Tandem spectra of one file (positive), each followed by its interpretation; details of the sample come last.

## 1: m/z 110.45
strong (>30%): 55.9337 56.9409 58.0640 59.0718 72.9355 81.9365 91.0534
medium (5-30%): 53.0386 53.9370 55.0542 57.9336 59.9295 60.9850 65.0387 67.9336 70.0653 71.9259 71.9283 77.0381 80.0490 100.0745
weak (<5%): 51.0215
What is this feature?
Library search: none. Formula: undetermined. RT 608 s.

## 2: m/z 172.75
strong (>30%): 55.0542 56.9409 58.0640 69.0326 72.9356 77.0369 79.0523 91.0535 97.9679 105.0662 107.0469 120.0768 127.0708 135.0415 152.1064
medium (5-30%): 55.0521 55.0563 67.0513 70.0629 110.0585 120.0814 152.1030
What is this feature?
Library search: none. Formula: undetermined. RT 609 s.

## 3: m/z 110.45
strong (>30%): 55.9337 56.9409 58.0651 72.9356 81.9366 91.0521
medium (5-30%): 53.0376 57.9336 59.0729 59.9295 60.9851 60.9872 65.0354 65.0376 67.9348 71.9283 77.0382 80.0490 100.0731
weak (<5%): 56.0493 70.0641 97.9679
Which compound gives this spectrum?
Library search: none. Formula: undetermined. RT 609 s.

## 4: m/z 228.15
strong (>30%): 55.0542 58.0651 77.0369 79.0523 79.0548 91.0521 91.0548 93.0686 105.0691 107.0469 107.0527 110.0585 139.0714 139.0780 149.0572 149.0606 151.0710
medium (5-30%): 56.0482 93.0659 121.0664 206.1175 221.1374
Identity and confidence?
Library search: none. Formula: undetermined. Fragments with one fitting formula: 58.0651 C3H8N+, 55.0542 C4H7+. RT 610 s.

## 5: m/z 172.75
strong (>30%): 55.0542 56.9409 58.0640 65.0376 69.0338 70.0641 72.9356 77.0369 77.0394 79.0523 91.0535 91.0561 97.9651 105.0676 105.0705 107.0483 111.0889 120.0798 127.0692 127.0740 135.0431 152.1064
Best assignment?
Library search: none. Formula: undetermined. RT 610 s.

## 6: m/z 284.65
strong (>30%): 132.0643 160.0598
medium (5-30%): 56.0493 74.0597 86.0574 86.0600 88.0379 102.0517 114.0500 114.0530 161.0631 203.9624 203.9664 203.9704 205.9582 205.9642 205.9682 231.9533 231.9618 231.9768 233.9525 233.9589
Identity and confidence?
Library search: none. Formula: undetermined. Fragments with one fitting formula: 74.0597 C3H8NO+, 56.0493 C3H6N+. RT 609 s.

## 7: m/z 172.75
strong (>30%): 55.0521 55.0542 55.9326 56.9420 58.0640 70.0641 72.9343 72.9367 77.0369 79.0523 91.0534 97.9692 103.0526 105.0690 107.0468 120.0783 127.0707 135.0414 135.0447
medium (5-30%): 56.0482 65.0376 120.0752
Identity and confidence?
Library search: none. Formula: undetermined. RT 608 s.

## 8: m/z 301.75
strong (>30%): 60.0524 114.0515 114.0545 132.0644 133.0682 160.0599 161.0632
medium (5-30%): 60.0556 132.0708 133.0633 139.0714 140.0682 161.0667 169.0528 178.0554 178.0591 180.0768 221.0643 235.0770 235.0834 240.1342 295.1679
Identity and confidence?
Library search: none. Formula: undetermined. RT 609 s.

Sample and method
Species named by the depositors: Water
Material: drinking water passive sampler extract
Method: in-house method, reversed-phase LC-HRMS
